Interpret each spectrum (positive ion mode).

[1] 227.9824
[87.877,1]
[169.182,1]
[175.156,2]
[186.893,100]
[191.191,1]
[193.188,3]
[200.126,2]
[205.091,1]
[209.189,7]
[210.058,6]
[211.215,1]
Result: Likely inorganic or metal-containing ion. This scan alone may not settle the call. Confidence 0.78. It comes off at 493 s. Collision energy 35.

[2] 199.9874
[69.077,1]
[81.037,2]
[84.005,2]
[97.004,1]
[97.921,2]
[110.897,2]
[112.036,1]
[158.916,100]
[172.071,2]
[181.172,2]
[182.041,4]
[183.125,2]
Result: Likely inorganic or metal-containing ion. This scan alone may not settle the call. Confidence 0.78. It comes off at 493 s. Collision energy 35.

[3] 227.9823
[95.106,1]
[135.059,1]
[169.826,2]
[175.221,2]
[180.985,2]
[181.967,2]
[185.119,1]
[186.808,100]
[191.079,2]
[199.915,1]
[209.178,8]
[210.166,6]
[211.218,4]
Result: Likely inorganic or metal-containing ion. This scan alone may not settle the call. Confidence 0.78. It comes off at 495 s. Collision energy 35.

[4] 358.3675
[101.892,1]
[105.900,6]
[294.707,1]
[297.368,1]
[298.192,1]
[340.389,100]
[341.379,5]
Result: Best ion formula, uncertain: C22H48NO2+. Some main peaks are unassigned, so the spectrum may be mixed. It comes off at 495 s. Collision energy 35.

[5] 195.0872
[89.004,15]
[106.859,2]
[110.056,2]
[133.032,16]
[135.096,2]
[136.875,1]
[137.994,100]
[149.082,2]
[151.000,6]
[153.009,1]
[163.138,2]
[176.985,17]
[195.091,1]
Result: Best ion formula, uncertain: C8H11N4O2+. This scan alone may not settle the call. Some main peaks are unassigned, so the spectrum may be mixed. It comes off at 502 s. Collision energy 35.

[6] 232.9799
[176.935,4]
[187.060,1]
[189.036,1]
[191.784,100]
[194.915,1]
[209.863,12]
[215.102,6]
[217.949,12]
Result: Likely inorganic or metal-containing ion. Confidence 0.80. It comes off at 509 s. Collision energy 35.

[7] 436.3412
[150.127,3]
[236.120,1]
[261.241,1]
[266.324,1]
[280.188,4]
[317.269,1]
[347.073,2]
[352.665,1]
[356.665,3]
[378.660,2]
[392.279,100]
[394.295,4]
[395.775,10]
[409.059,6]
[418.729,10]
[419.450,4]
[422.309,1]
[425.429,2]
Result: Formula candidates: C26H46NO4+ (37% of fragment height). It comes off at 512 s. Collision energy 35.

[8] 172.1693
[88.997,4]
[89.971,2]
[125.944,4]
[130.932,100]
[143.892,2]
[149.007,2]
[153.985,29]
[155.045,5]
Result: Best ion formula, uncertain: C10H22NO+. Some main peaks are unassigned, so the spectrum may be mixed. It comes off at 514 s. Collision energy 35.

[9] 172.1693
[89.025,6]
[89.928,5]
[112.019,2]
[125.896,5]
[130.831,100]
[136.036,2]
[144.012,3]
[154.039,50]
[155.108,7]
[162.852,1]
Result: Best ion formula, uncertain: C10H22NO+. This scan alone may not settle the call. Some main peaks are unassigned, so the spectrum may be mixed. It comes off at 515 s. Collision energy 35.

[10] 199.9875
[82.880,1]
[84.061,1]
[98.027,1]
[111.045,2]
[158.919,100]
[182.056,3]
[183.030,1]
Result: Likely inorganic or metal-containing ion. This scan alone may not settle the call. Confidence 0.78. It comes off at 516 s. Collision energy 35.

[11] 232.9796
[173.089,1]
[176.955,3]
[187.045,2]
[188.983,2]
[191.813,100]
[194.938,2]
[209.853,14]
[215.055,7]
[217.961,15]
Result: Likely inorganic or metal-containing ion. This scan alone may not settle the call. Confidence 0.78. It comes off at 516 s. Collision energy 35.

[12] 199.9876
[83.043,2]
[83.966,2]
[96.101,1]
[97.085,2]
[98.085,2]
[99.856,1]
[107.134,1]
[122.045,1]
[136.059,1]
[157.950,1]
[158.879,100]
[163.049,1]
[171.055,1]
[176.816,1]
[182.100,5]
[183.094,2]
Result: Likely inorganic or metal-containing ion. This scan alone may not settle the call. Confidence 0.78. The spectrum may be mixed. It comes off at 518 s. Collision energy 35.

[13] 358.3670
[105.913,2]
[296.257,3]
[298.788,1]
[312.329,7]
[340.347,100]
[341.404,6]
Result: Best ion formula, uncertain: C22H48NO2+. Some main peaks are unassigned, so the spectrum may be mixed. It comes off at 522 s. Collision energy 35.

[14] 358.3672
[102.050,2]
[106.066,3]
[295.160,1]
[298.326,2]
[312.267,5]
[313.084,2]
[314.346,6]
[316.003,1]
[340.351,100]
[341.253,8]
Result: Best ion formula, uncertain: C22H48NO2+. This scan alone may not settle the call. Some main peaks are unassigned, so the spectrum may be mixed. It comes off at 527 s. Collision energy 35.

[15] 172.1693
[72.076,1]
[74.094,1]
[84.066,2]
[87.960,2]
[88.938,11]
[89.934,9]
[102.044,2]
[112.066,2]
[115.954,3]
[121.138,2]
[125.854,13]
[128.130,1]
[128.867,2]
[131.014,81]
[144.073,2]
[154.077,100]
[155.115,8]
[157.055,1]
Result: Best ion formula, uncertain: C10H22NO+. This scan alone may not settle the call. Some main peaks are unassigned, so the spectrum may be mixed. It comes off at 536 s. Collision energy 35.

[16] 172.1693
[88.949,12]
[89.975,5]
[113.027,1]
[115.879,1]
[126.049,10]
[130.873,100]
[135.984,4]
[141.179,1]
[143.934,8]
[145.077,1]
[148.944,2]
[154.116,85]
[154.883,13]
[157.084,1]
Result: Best ion formula, uncertain: C10H22NO+. Some main peaks are unassigned, so the spectrum may be mixed. It comes off at 539 s. Collision energy 35.

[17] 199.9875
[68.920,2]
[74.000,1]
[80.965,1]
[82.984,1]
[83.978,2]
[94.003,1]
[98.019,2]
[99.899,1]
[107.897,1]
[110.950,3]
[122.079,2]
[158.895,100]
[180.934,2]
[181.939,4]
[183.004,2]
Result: Likely inorganic or metal-containing ion. This scan alone may not settle the call. Confidence 0.78. It comes off at 543 s. Collision energy 35.

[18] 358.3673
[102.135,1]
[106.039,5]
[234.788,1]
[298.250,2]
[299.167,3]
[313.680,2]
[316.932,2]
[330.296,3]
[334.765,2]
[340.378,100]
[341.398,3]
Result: Best ion formula, uncertain: C22H48NO2+. Some main peaks are unassigned, so the spectrum may be mixed. It comes off at 547 s. Collision energy 35.

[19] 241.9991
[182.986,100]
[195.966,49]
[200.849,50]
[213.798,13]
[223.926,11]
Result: Likely inorganic or metal-containing ion. Confidence 0.65. It comes off at 556 s. Collision energy 35.

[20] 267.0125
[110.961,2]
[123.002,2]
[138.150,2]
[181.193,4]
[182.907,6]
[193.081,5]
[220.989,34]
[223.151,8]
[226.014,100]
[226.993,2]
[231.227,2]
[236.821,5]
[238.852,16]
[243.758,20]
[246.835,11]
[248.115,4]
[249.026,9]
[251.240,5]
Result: Likely inorganic or metal-containing ion. This scan alone may not settle the call. Confidence 0.78. It comes off at 558 s. Collision energy 35.

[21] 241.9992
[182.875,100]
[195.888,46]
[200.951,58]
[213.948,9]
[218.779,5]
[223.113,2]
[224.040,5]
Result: Likely inorganic or metal-containing ion. Confidence 0.65. It comes off at 559 s. Collision energy 35.

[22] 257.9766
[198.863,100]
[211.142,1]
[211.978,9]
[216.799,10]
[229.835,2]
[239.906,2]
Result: Likely inorganic or metal-containing ion. Confidence 0.65. It comes off at 559 s. Collision energy 35.

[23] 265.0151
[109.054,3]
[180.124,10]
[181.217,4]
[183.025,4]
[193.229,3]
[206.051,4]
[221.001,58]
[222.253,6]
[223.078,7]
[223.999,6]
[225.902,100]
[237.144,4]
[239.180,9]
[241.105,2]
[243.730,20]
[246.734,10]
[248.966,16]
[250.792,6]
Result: Likely inorganic or metal-containing ion. This scan alone may not settle the call. Confidence 0.78. It comes off at 560 s. Collision energy 35.

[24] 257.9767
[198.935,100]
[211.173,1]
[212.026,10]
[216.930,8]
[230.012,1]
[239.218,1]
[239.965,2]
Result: Likely inorganic or metal-containing ion. Confidence 0.65. It comes off at 561 s. Collision energy 35.

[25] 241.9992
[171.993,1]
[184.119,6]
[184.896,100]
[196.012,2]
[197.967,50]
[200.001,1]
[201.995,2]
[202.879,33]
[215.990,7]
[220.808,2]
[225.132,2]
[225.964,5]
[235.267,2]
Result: Likely inorganic or metal-containing ion. Confidence 0.65. It comes off at 564 s. Collision energy 35.

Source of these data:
Listed for the study as a whole: Petroselinum crispum, blank sample
Mass spectrometer: LTQ-FT (Thermo Fisher Scientific)
Sample: cultivar: Paramount; tissue: shoot; organism: Petroselinum crispum; treatment: greenhouse grown, 15N labeled
Project: LC-MS analysis of parsley
